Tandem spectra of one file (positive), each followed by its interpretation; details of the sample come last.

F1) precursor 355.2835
strong (>30%): 81.0699 [C6H9+] 95.0855 [C7H11+] 67.0543 [C5H7+] 263.2368 [C18H31O+] 245.2264 [C18H29+] 109.1011 [C8H13+] 69.0700 [C5H9+] 337.2735 [C21H37O3+]
medium (5-30%): 93.0698 [C7H9+] 121.1012 [C9H13+] 83.0855 [C6H11+] 55.0545 [C4H7+] 79.0542 [C6H7+] 123.1167 [C9H15+]
Call: Ion C21H39O4+, likely [M+H]+ of C21H38O4; structure open. (p = 0.97). Retention 0.2 min.

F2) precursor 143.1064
strong (>30%): 55.0546 [C4H7+] 73.0285 [C3H5O2+] 69.0700 [C5H9+] 143.1066 [C8H15O2+ precursor] 83.0491 [C5H7O+]
medium (5-30%): 69.0335 [C4H5O+] 83.0855 [C6H11+] 125.0961 [C8H13O+] 79.0542 [C6H7+] 72.0809 97.1011 [C7H13+] 55.0182 [C3H3O+] 97.0650 [C6H9O+] 81.0699 [C6H9+]
Call: Ion C8H15O2+, likely [M+H]+ of C8H14O2; structure open. (p = 0.73). Retention 0.2 min.
Possible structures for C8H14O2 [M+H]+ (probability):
- gamma-Octanolactone, CCCCC1CCC(=O)O1: 0.21
- CCCC1CCCC(=O)O1: 0.15
- 5-butan-2-yloxolan-2-one, CCC(C)C1CCC(=O)O1: 0.03
- something else: 0.61

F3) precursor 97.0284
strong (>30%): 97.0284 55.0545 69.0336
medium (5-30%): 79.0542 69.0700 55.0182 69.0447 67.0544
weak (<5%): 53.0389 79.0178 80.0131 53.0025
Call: Ion C5H5O2+, likely [M+H]+ of C5H4O2; structure open. Retention 0.2 min.

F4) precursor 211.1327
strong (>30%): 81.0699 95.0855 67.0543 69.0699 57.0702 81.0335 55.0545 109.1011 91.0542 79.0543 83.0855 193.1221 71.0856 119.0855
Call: Precursor loses H2O to 193.1221. Fragments with one fitting formula: 119.0855 C9H11+, 109.1011 C8H13+, 95.0855 C7H11+, 91.0542 C7H7+, 83.0855 C6H11+, 81.0699 C6H9+, 81.0335 C5H5O+, 79.0543 C6H7+, 71.0856 C5H11+, 69.0699 C5H9+, 67.0543 C5H7+, 57.0702 C4H9+, 55.0545 C4H7+. Often a marker: 91.0542 (benzyl or tropylium); isomers are possible. Retention 0.2 min.

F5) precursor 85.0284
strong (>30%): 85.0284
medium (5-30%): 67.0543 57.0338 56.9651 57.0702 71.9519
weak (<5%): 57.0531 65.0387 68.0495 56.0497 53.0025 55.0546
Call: Ion C4H5O2+, likely [M+H]+ of C4H4O2; structure open. Retention 0.2 min.

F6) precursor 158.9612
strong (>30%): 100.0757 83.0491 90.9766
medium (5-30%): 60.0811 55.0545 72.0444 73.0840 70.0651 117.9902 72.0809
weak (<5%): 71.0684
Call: Reads as iron adduct ion (FeC3H5NO3+). A better scan would help confirm this. (p = 0.95). Retention 0.2 min.

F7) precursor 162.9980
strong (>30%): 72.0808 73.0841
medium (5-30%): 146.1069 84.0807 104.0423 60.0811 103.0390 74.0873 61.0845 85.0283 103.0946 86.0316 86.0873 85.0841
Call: Unknown. Retention 0.2 min.

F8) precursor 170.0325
strong (>30%): 152.0220 [C4H7KN3O+] 170.0323 [C4H9KN3O2+ precursor]
medium (5-30%): 152.0707
weak (<5%): 110.0712
Call: [M+K]+ of C4H9N3O2, probably Creatine, CN(CC(=O)O)C(=N)N. This ion alone may not settle the call. (p = 0.75). Retention 0.3 min.

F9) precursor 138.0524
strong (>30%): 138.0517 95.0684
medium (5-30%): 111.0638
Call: Ion formula probably C5H9NNaO2+. This ion alone may not settle the call. Retention 0.3 min.

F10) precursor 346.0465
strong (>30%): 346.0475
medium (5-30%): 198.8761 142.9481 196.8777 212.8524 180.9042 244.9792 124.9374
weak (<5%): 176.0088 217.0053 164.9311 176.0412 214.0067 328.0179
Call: Reads as inorganic or metal-containing ion. (p = 0.65). Retention 0.3 min.

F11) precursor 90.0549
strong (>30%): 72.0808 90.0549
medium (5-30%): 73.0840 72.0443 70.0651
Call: The ion is C3H8NO2+. Retention 0.3 min.

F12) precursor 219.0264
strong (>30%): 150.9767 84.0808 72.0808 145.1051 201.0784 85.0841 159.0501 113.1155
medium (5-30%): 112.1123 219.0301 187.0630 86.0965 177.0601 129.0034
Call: Unknown. Retention 0.3 min.

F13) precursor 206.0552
strong (>30%): 146.9817 [C2H5NaO4P+] 206.0552 [C5H14NNaO4P+ precursor] 86.0964 [C5H12N+]
medium (5-30%): 189.0740 147.0633
Call: [M+Na]+ of C5H14NO4P, probably Phosphocholine, C[N+](C)(C)CCOP(=O)([O-])O. Class: Organic phosphoric acids and derivatives. (p = 0.87). Retention 0.4 min.
Possible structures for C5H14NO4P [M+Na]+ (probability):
- Phosphocholine, C[N+](C)(C)CCOP(=O)([O-])O: 0.87
- something else: 0.13

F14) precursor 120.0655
strong (>30%): 74.0600 [C3H8NO+] 103.0542 56.0498 [C3H6N+]
medium (5-30%): 102.0549 [C4H8NO2+] 93.0698 91.0542
weak (<5%): 60.0446 [C2H6NO+]
Call: [M+H]+ of C4H9NO3; best candidate, uncertain: threonine, CC(O)C(N)C(=O)O. (p = 0.59). Retention 0.4 min.
Possible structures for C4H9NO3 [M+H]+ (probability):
- threonine, CC(O)C(N)C(=O)O: 0.59
- O=C(O)CNCCO: 0.07
- something else: 0.34

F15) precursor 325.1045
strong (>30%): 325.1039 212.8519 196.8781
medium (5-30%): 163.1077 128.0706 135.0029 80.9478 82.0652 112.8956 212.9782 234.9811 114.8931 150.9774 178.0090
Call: Fragments with one fitting formula: 163.1077 C6H15N2O3+, 128.0706 C6H10NO2+, 82.0652 C5H8N+. Retention 0.4 min.

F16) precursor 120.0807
strong (>30%): 120.0807 [C8H10N+ precursor] 74.0600 103.0542 [C8H7+]
medium (5-30%): 56.0498 [C3H6N+] 102.0549 93.0699 [C7H9+]
weak (<5%): 91.0541 [C7H7+] 57.0338 84.0444
Call: The ion is C8H10N+. (p = 1.00). Retention 0.4 min.

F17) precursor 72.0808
strong (>30%): 72.0808 [C4H10N+ precursor] 55.0546 [C4H7+]
medium (5-30%): 57.0576
weak (<5%): 56.0498 [C3H6N+] 53.0389
Call: The ion is C4H10N+. (p = 1.00). Retention 0.4 min.

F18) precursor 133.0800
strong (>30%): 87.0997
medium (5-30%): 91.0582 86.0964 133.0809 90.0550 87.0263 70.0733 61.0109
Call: The ion is C4H10N3O2+. What was isolated is the M+1 isotope of that ion. Retention 0.4 min.

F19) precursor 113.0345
strong (>30%): 113.0345 [C4H5N2O2+ precursor] 70.0288 [C3H4NO+]
medium (5-30%): 96.0080 [C4H2NO2+]
weak (<5%): 95.0239 [C4H3N2O+] 69.0336
Call: [M+H]+ of C4H4N2O2, probably Uracil, O=c1cc[nH]c(=O)[nH]1. (p = 0.80). Retention 0.4 min.
Possible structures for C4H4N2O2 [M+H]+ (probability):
- Uracil, O=c1cc[nH]c(=O)[nH]1: 0.80
- something else: 0.20

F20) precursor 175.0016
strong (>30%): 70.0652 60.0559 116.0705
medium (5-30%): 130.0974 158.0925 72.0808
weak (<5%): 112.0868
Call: Unassigned. Retention 0.5 min.

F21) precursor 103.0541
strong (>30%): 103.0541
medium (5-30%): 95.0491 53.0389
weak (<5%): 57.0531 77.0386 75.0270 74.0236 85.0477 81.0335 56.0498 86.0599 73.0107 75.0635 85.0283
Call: The ion is C8H7+. A better scan would help confirm this. Retention 0.5 min.

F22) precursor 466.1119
strong (>30%): 155.0160 [C7H7O2S+] 319.0591 [C11H15N2O7S+] 337.0696 [C11H17N2O8S+] 162.0218 [C5H8NO3S+] 216.0324 [C8H10NO4S+] 116.0164 [C4H6NOS+] 84.0443 [C4H6NO+] 180.9952 [C8H5O3S+] 152.0163 [C7H6NOS+] 154.0320 [C7H8NOS+] 153.0002 [C7H5O2S+] 391.0803 [C14H19N2O9S+]
medium (5-30%): 198.0219 [C8H8NO3S+] 466.1118 [C16H24N3O11S+ precursor]
Call: Ion C16H24N3O11S+, likely [M+H]+ of C16H23N3O11S; structure open. (p = 0.86). Retention 0.5 min.

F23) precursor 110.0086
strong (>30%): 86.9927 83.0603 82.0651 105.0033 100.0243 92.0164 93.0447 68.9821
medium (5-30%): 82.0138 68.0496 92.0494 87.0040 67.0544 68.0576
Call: Reads as magnesium adduct ion (MgC3H4NO2+). (p = 0.83). Retention 0.5 min.

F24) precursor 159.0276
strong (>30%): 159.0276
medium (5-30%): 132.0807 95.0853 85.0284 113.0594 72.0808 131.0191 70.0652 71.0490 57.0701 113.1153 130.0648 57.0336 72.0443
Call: Precursor loses C2H2O3 to 85.0284. Fragments with one fitting formula: 85.0284 C4H5O2+, 71.0490 C4H7O+, 57.0336 C3H5O+. Retention 0.5 min.

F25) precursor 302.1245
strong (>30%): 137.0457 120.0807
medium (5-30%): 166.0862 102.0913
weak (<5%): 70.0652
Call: Ranked ion formulas (unconfirmed): C14H16N5O3+ (score 0.51, explains 79%). Top candidate: [M+H]+ of C14H15N5O3. If C14H16N5O3+: peaks explained: 166.0862 C9H12NO2+, 137.0457 C5H5N4O+, 120.0807 C8H10N+, 70.0652 C4H8N+. Retention 0.5 min.

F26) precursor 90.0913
strong (>30%): 72.0808 [C4H10N+] 90.0914 [C4H12NO+ precursor]
medium (5-30%): 56.9651 70.0652
weak (<5%): 72.0443
Call: [M+H]+ of C4H11NO, probably Dimethylethanolamine, CN(C)CCO. Class: Organonitrogen compounds. (p = 0.77). Retention 0.5 min.
Possible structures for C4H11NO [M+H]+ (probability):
- Dimethylethanolamine, CN(C)CCO: 0.77
- something else: 0.23

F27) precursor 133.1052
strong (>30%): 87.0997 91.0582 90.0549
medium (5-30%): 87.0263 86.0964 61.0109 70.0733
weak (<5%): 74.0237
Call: The ion is C6H14NO2+. What was isolated is the M+1 isotope of that ion. Retention 0.5 min.

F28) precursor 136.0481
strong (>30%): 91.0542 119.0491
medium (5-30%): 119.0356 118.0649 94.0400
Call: The ion is C4H7N3NaO+. This ion alone may not settle the call. Retention 0.6 min.

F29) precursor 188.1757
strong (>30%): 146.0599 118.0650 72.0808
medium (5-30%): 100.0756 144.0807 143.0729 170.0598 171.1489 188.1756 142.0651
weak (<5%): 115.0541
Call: The ion is C9H22N3O+. Much of the strong signal is not assigned to this ion. Retention 0.6 min.

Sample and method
Organism or sample type: Mus musculus
Mass spectrometer: Q Exactive
Preparation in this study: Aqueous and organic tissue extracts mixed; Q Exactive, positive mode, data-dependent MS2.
Study design: Mouse oesophagus tissue extracts from a Chagas disease model, comparing infected and uninfected animals collected at 12 and 89 days.
Method: Q Exactive, positive mode, ddMS2
Material: oesophagus tissue
Extract: aqueous and organic extracts mixed
Data set: Mice GIMap Oesophagus Positive
